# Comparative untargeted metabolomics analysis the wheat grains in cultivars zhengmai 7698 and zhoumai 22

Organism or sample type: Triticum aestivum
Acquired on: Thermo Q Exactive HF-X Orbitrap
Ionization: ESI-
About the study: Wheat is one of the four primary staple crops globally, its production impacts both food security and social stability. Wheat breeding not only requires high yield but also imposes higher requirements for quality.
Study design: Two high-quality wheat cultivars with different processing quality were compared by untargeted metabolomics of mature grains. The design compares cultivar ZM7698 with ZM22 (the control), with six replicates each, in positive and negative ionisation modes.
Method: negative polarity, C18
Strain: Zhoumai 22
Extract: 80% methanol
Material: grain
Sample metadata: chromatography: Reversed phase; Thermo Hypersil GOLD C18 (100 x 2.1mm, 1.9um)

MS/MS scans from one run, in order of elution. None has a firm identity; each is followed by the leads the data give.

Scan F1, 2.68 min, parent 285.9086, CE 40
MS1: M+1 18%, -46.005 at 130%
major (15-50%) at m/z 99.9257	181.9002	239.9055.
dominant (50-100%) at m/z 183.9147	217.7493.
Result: Likely inorganic or metal-containing ion.

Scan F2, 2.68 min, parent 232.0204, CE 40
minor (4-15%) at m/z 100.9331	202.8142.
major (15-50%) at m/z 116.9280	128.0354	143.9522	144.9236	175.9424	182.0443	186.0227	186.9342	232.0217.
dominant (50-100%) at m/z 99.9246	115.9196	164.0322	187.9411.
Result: Likely inorganic or metal-containing ion. The spectrum may be mixed.

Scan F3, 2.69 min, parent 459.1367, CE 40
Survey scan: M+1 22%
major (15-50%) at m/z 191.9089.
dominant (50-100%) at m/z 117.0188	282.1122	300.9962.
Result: Tentative composition C16H27O15-. A better scan would help confirm this.
